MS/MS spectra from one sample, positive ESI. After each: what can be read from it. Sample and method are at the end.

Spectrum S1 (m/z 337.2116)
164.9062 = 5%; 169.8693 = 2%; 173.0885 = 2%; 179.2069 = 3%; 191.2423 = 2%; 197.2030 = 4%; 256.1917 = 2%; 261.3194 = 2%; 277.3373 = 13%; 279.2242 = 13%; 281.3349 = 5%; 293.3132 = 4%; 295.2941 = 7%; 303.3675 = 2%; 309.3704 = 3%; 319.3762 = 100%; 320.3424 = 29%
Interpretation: Best ion formula, uncertain: C18H29N2O4+. A better scan would help confirm this. Some main peaks are unassigned, so the spectrum may be mixed. Eluted at 77.8 min.

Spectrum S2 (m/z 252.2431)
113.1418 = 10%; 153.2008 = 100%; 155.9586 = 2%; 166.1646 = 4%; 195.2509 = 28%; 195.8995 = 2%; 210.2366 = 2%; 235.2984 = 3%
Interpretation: Composition C15H30N3+; not identified further. A better scan would help confirm this. Some main peaks are unassigned, so the spectrum may be mixed. Eluted at 78.1 min.

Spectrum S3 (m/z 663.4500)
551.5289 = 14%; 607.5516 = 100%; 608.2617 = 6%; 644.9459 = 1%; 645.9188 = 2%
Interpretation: Composition C42H64O4P+; not identified further. A better scan would help confirm this. Some main peaks are unassigned, so the spectrum may be mixed. Eluted at 77.7 min.

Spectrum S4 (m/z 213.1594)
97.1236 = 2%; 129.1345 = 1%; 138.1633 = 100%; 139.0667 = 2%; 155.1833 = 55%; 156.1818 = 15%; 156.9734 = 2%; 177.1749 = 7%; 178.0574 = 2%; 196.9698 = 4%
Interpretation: Best ion formula, uncertain: C11H21N2O2+. Some main peaks are unassigned, so the spectrum may be mixed. Eluted at 77.6 min.

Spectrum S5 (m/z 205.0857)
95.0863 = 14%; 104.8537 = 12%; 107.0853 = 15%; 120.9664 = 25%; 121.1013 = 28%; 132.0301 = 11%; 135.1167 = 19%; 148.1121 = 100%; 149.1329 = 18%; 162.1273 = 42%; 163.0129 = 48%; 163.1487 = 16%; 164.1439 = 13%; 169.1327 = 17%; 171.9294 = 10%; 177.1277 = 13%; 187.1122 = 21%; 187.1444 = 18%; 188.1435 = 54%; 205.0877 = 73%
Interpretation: Best ion formula, uncertain: C12H13O3+. A better scan would help confirm this. Eluted at 77.5 min.

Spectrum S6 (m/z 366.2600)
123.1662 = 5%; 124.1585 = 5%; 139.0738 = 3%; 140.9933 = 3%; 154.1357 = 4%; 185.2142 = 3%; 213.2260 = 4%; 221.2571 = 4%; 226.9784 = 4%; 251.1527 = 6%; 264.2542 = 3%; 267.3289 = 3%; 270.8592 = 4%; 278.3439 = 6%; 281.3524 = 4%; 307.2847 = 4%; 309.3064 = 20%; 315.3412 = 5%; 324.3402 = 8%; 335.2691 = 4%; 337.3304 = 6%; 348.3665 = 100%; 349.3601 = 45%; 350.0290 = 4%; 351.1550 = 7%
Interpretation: Best ion formula, uncertain: C21H36NO4+. A better scan would help confirm this. Some main peaks are unassigned, so the spectrum may be mixed. Eluted at 77.3 min.

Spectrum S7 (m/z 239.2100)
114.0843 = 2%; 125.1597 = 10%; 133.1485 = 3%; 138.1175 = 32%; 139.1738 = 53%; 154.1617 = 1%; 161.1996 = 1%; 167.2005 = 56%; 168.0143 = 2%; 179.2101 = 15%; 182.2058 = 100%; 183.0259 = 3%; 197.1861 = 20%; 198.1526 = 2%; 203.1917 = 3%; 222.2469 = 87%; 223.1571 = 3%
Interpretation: Composition C14H27N2O+; not identified further. A better scan would help confirm this. Some main peaks are unassigned, so the spectrum may be mixed. Eluted at 78.1 min.

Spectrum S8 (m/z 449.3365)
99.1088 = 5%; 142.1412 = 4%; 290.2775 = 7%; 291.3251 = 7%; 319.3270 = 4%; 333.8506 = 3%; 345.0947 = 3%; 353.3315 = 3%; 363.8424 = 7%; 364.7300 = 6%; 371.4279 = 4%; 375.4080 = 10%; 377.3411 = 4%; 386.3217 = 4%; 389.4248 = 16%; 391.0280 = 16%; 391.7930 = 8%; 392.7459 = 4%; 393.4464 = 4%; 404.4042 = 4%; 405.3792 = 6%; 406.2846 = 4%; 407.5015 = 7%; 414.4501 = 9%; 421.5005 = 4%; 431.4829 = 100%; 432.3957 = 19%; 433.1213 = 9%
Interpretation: Best ion formula, uncertain: C26H45N2O4+. A better scan would help confirm this. Some main peaks are unassigned, so the spectrum may be mixed. Eluted at 77.9 min.

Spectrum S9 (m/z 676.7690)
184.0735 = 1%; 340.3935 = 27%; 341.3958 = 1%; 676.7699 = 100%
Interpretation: Best ion formula, uncertain: C47H98N+. Eluted at 78.0 min.

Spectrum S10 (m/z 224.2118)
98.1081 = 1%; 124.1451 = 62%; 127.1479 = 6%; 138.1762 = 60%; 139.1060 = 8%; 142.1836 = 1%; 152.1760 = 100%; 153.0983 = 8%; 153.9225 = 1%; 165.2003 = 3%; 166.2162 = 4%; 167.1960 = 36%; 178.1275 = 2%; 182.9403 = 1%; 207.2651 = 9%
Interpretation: Composition C13H26N3+; not identified further. A better scan would help confirm this. Some main peaks are unassigned, so the spectrum may be mixed. Eluted at 77.6 min.

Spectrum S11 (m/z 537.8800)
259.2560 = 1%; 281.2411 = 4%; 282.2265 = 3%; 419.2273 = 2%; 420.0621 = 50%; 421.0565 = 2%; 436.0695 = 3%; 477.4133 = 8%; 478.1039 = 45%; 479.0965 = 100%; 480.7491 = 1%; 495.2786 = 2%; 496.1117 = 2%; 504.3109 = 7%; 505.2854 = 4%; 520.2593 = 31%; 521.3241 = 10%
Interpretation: Likely inorganic or metal-containing ion. A better scan would help confirm this. Eluted at 78.1 min.

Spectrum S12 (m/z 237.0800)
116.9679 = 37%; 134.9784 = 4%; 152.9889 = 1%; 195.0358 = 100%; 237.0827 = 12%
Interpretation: Probably not a sample metabolite as such: calcium adduct ion, CaC8H21O3S+. Eluted at 77.9 min.

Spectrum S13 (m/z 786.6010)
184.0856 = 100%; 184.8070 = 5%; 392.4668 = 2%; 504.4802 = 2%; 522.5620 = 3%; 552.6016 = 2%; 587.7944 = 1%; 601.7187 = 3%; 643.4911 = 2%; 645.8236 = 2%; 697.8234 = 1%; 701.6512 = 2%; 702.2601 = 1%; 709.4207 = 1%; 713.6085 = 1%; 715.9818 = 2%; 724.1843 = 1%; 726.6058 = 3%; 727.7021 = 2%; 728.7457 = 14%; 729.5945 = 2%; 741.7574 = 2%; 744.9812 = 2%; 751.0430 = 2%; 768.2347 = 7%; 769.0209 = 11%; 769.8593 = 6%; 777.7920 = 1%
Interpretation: Best ion formula, uncertain: C44H85NO8P+. A better scan would help confirm this. Eluted at 78.0 min.

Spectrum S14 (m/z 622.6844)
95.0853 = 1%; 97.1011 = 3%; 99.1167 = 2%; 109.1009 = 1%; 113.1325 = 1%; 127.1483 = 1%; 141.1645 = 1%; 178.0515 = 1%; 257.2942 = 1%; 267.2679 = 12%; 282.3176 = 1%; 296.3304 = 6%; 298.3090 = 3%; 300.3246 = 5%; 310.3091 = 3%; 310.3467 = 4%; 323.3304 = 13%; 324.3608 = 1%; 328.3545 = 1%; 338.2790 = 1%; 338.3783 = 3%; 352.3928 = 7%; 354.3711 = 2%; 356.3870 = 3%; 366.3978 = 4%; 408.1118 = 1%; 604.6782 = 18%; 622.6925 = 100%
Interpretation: Ranked ion formulas (unconfirmed): C42H88NO+ 0.81. Assuming C42H88NO+: main product ions: 604.6782 C42H86N+, 352.3928 C24H50N+, 323.3304 C22H43O+, 267.2679 C18H35O+. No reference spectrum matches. Eluted at 78.1 min.

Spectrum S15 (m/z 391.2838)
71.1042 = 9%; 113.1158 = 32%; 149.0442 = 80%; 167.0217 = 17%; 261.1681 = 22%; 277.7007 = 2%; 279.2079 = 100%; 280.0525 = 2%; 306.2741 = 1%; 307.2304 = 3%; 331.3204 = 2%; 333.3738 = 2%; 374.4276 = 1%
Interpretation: Likely siloxane background ion. Eluted at 77.9 min.

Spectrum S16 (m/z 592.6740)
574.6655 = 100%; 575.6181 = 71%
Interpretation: Best ion formula, uncertain: C41H86N+. Eluted at 77.8 min.

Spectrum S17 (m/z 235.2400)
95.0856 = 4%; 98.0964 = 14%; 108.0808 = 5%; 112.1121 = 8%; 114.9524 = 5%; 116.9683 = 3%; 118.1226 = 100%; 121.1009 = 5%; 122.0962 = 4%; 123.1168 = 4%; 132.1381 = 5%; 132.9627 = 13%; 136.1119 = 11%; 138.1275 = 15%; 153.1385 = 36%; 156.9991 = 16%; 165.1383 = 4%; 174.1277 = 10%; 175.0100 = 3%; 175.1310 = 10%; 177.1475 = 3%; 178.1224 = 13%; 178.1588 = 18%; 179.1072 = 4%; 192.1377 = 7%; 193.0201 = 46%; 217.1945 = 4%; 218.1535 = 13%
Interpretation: Possibly a dimer of the ion at 118.1226. No confident formula. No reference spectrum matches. Eluted at 77.8 min.

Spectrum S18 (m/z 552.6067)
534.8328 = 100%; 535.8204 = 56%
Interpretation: Best ion formula, uncertain: C37H78NO+. A better scan would help confirm this. Eluted at 78.1 min.

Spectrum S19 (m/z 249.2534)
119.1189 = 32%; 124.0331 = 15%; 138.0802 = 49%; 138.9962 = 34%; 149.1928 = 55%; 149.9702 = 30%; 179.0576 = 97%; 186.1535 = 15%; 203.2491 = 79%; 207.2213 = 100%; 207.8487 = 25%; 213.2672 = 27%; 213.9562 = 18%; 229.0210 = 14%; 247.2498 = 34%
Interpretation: Neutral losses: CH2O2 to 203.2491. By mass alone: 119.1189 C5H15N2O+. No confident formula. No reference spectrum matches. Eluted at 77.6 min.

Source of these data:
Source: Homo sapiens
Acquired on: LTQ Orbitrap Velos
Study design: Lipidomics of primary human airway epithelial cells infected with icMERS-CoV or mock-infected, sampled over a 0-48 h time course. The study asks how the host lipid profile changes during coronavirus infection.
Sample metadata: time: 24 h; method: lipidomics LC-MS/MS positive mode, HSS T3 column, LTQ Orbitrap Velos; material: primary human airway epithelial cells; treatment: icMERS-CoV infection
Data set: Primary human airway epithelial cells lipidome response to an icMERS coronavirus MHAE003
